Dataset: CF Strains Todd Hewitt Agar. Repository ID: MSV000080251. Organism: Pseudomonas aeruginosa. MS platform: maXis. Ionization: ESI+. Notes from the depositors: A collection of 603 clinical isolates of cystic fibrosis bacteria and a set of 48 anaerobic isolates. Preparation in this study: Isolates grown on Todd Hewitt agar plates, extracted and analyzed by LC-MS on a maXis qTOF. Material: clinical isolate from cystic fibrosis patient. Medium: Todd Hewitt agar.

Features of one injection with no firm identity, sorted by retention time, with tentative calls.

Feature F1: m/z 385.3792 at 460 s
95.086 93 C7H11+
98.973 95
105.076 82
107.087 74
109.110 62
142.047 97
148.114 75
149.025 108
153.133 115
158.057 83
186.006 64
267.256 66
311.205 86
324.226 85
324.326 999 C21H42NO+
325.333 200
338.209 65
383.430 71
Interpretation: Ion formula probably C23H49N2O2+. Estimated probability 0.55.
Chance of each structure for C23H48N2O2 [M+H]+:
- N,N-dimethyl-3-(octadecanoylamino)propan-1-amine oxide, CCCCCCCCCCCCCCCCCC(=O)NCCC[N+](C)(C)[O-], p=15%
- something else, p=85%

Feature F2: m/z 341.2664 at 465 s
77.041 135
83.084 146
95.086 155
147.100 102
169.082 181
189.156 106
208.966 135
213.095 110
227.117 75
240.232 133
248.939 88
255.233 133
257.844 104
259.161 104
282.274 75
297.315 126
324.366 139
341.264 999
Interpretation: Ion formula probably C23H34NO+. What was isolated is the M+1 isotope of that ion.

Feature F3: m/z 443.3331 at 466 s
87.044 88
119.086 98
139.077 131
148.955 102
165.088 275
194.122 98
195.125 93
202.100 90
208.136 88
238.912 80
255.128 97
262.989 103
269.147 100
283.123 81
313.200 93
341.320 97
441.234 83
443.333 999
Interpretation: Fragments with one fitting formula: 119.086 C9H11+, 87.044 C4H7O2+. No formula scored well. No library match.

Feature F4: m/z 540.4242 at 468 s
102.094 108
120.987 134
123.117 304 C9H15+
254.091 112
260.160 124
282.274 112
283.262 280 C18H35O2+
285.815 108
340.321 999 C21H42NO2+
341.317 190
353.241 114
367.208 122
376.719 134
481.259 110
506.205 142
537.385 116
537.490 122
540.424 256 precursor
Interpretation: Ion formula probably C31H58NO6+. Estimated probability 0.84.

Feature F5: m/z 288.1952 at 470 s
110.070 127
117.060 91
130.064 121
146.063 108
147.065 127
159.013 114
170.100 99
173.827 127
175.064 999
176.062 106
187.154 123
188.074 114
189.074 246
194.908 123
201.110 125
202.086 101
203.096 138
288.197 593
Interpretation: Ion formula probably C18H26NO2+.

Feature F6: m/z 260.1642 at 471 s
104.049 73 C7H6N+
118.069 80
119.075 94
130.069 93
131.002 127
146.061 265
147.068 227
148.075 75 C9H10NO+
161.045 83
175.063 999
176.065 134
188.069 283 C11H10NO2+
189.073 132
200.102 73
202.126 75
218.930 72
226.067 75
260.163 346 precursor
Interpretation: Likely 2-heptyl-3-hydroxy-4(1H)-Quinolone, CCCCCCCc1nc2ccccc2c(O)c1O or a close isomer (C16H21NO2, [M+H]+). Class: Quinolines and derivatives. Estimated probability 0.75.
Chance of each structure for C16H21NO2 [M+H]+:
- 2-heptyl-3-hydroxy-4(1H)-Quinolone, CCCCCCCc1nc2ccccc2c(O)c1O, p=43%
- something else, p=57%

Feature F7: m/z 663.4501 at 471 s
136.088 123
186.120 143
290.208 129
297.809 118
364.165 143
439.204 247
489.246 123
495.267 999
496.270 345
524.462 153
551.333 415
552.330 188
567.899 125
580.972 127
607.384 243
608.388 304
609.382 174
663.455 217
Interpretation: Tentatively Tris(2,4-di-tert-butylphenyl)phosphate, CC(C)(C)c1ccc(OP(=O)(Oc2ccc(C(C)(C)C)cc2C(C)(C)C)Oc2ccc(C(C)(C)C)cc2C(C)(C)C)c(C(C)(C)C)c1 or a related isomer (C42H63O4P, [M+H]+).

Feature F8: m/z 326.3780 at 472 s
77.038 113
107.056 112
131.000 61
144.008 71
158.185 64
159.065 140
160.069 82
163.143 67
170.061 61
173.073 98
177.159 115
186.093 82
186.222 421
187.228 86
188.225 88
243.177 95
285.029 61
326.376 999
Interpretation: Tentatively Didecyl-dimethylammonium, CCCCCCCCCC[N+](C)(C)CCCCCCCCCC or a related isomer (C22H48N, [M]+).

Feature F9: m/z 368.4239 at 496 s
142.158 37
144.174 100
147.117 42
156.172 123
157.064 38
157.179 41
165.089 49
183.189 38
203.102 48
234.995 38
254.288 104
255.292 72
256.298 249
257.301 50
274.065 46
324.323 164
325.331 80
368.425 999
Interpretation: Likely formula C25H54N ([M]+, ion C25H54N+).

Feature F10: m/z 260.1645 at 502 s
118.063 70
121.103 70
122.109 70
131.066 79
134.062 72
146.063 220
147.067 228
148.068 71
152.924 73
174.048 79
175.063 999
176.066 201
177.090 77 C11H13O2+
188.071 251 C11H10NO2+
189.077 133
190.079 119
203.068 79
260.163 583 precursor
Interpretation: Likely formula C16H21NO2 ([M+H]+, ion C16H22NO2+). A better scan would help confirm this. Estimated probability 0.90.
Chance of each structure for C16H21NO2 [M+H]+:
- 2-heptyl-3-hydroxy-4(1H)-Quinolone, CCCCCCCc1nc2ccccc2c(O)c1O, p=34%
- something else, p=66%

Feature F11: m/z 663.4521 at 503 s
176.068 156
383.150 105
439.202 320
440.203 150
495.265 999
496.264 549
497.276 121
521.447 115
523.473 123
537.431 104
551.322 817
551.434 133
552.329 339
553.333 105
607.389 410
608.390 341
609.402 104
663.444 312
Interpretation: Tentatively Tris(2,4-di-tert-butylphenyl)phosphate, CC(C)(C)c1ccc(OP(=O)(Oc2ccc(C(C)(C)C)cc2C(C)(C)C)Oc2ccc(C(C)(C)C)cc2C(C)(C)C)c(C(C)(C)C)c1 (C42H63O4P, [M+H]+). Much of the strong signal is not assigned to this ion.

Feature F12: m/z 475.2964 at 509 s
59.994 112
116.049 90
145.065 90 C10H9O+
163.079 113
165.086 101
167.068 96
175.015 101 C6H8O4P+
185.083 157
236.084 88
251.047 999
252.052 159
307.110 779 C16H20O4P+
308.120 115
326.137 90
363.168 408 C20H28O4P+
364.185 195
385.197 90
473.338 87
Interpretation: Likely formula C28H43O4P ([M+H]+, ion C28H44O4P+). Class: Organic phosphoric acids and derivatives. Estimated probability 0.70.
Chance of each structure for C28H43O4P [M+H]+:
- CC(C)(C)CC(C)(C)c1ccc(OP(=O)(O)Oc2ccc(C(C)(C)CC(C)(C)C)cc2)cc1, p=29%
- bis(4-tert-butylphenyl) 2-ethylhexyl phosphate, CCCCC(CC)COP(=O)(Oc1ccc(C(C)(C)C)cc1)Oc1ccc(C(C)(C)C)cc1, p=18%
- bis(2,4-ditert-butylphenyl) hydrogen phosphate, CC(C)(C)c1ccc(OP(=O)(O)Oc2ccc(C(C)(C)C)cc2C(C)(C)C)c(C(C)(C)C)c1, p=7%
- bis(4-octylphenyl) hydrogen phosphate, CCCCCCCCc1ccc(OP(=O)(O)Oc2ccc(CCCCCCCC)cc2)cc1, p=5%
- CC(C)C(c1ccc(OP(=O)(O)Oc2ccc(C(C(C)C)C(C)(C)C)cc2)cc1)C(C)(C)C, p=3%
- something else, p=38%

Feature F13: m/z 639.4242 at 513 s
149.059 87 C9H9O2+
172.919 114
205.104 109
207.133 90
219.173 999 C15H23O+
219.209 117 C16H27+
220.179 361
221.180 96
267.116 93 C21H15+
407.254 88 C27H35O3+
471.237 87 C27H35O7+
527.288 275
528.302 135
580.349 87
583.366 188 C35H51O7+
584.373 154
597.475 93
639.419 525 precursor
Interpretation: Ion formula probably C39H59O7+. Another ion of the same compound would help confirm this. Estimated probability 0.64.

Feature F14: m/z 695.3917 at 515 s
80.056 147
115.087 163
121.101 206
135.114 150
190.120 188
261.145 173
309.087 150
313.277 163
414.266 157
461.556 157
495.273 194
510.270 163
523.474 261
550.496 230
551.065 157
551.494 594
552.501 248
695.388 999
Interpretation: Ion formula probably C39H60KO8+. Another ion of the same compound would help confirm this. Much of the strong signal is not assigned to this ion.

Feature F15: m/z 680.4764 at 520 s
183.159 156
219.174 169 C15H23O+
236.160 143
250.142 141
259.100 177
298.151 195
325.263 175
439.203 201 C26H32O4P+
495.263 726 C30H40O4P+
496.273 180
522.352 180
551.328 999 C34H48O4P+
552.333 517
607.390 750 C38H56O4P+
608.392 229
663.453 452 C42H64O4P+
664.465 260
665.451 180
Interpretation: [M+NH4]+ of C42H63O4P, probably Tris(2,4-di-tert-butylphenyl)phosphate, CC(C)(C)c1ccc(OP(=O)(Oc2ccc(C(C)(C)C)cc2C(C)(C)C)Oc2ccc(C(C)(C)C)cc2C(C)(C)C)c(C(C)(C)C)c1. Class: Organic phosphoric acids and derivatives. A better scan would help confirm this. Estimated probability 0.73.
Chance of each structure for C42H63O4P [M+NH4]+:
- Tris(2,4-di-tert-butylphenyl)phosphate, CC(C)(C)c1ccc(OP(=O)(Oc2ccc(C(C)(C)C)cc2C(C)(C)C)Oc2ccc(C(C)(C)C)cc2C(C)(C)C)c(C(C)(C)C)c1, p=73%
- something else, p=27%

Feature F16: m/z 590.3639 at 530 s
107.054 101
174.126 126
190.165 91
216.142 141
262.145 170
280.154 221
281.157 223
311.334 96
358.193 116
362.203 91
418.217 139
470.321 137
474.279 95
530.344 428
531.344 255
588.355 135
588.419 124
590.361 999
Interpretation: Losses from the precursor: C2H4O2 to 530.344. No formula scored well. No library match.

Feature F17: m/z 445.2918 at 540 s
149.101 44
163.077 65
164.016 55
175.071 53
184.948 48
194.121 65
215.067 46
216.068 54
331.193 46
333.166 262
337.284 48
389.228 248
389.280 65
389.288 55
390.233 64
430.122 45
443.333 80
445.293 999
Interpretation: Ion formula probably C25H42NaO5+. Another ion of the same compound would help confirm this.

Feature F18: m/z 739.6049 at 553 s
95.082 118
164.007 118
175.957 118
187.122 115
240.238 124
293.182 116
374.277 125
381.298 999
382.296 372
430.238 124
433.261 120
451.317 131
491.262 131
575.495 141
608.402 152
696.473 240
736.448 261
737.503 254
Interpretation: The ion is C42H84NaO8+. A better scan would help confirm this. Much of the strong signal is not assigned to this ion.

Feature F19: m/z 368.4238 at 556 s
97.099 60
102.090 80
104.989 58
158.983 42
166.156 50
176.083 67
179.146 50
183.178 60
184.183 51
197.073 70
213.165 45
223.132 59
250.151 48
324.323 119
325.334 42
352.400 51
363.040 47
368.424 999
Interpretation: Ion formula probably C25H54N+. A better scan would help confirm this.

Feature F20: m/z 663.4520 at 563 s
132.121 47
439.202 268 C26H32O4P+
439.261 58
440.201 81
488.291 59
491.266 50 C31H40O3P+
495.263 999 C30H40O4P+
496.266 350
550.296 52
551.327 809 C34H48O4P+
552.327 252
553.333 52
607.388 316 C38H56O4P+
608.394 177
608.470 48
660.450 47
661.396 65
663.445 154 precursor
Interpretation: Tentatively Tris(2,4-di-tert-butylphenyl)phosphate, CC(C)(C)c1ccc(OP(=O)(Oc2ccc(C(C)(C)C)cc2C(C)(C)C)Oc2ccc(C(C)(C)C)cc2C(C)(C)C)c(C(C)(C)C)c1 (C42H63O4P, [M+H]+). Class: Organic phosphoric acids and derivatives. Estimated probability 0.57.
Chance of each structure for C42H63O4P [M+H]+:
- Tris(2,4-di-tert-butylphenyl)phosphate, CC(C)(C)c1ccc(OP(=O)(Oc2ccc(C(C)(C)C)cc2C(C)(C)C)Oc2ccc(C(C)(C)C)cc2C(C)(C)C)c(C(C)(C)C)c1, p=57%
- something else, p=43%

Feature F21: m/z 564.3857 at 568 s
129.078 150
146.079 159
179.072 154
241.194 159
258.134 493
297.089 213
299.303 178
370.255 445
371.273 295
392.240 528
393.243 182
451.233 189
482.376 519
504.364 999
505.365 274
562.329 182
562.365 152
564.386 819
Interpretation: Losses from the precursor: C2H4O2 to 504.364. Fragments with one fitting formula: 146.079 C6H12NO3+. No formula scored well. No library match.

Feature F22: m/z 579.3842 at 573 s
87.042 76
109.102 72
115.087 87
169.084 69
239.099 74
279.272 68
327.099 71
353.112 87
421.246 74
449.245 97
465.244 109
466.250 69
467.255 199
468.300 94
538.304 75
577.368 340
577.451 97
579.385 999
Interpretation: Ion formula probably C33H55O8+. This spectrum alone may not be enough to confirm it.

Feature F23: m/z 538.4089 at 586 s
121.064 154 C8H9O+
145.100 184 C11H13+
162.126 318 C11H16N+
163.111 206 C11H15O+
181.121 176 C11H17O2+
190.123 491 C12H16NO+
191.122 197
208.134 101 C12H18NO2+
209.117 135 C12H17O3+
236.127 999 C13H18NO3+
237.131 211
254.137 491 C13H20NO4+
255.137 181
256.259 130
282.283 112
516.997 100
536.403 141
536.609 100
Interpretation: Ion formula probably C31H56NO6+. Estimated probability 0.59.
Chance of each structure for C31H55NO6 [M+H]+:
- Malyngamide E, CCCCCCCC(C)CC(CC=CCCC(=O)NC(COC)C(O)C1=CC(C)C(O)C(C)(C)C1=O)OC, p=18%
- CCCCCCCC(C)CC(CC=CCCC(=O)NCC(O)(COC)C1=CC(C)C(O)C(C)(C)C1=O)OC, p=6%
- something else, p=76%

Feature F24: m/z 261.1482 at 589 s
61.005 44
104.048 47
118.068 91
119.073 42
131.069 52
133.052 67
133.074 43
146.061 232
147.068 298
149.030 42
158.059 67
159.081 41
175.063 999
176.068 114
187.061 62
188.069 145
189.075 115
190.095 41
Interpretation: Ion formula probably C16H21O3+. A better scan would help confirm this. Much of the strong signal is not assigned to this ion.

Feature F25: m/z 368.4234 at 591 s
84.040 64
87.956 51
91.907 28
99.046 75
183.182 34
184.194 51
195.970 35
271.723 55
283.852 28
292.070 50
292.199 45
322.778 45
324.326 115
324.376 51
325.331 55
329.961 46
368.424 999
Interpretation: Ion formula probably C25H54N+. A better scan would help confirm this.
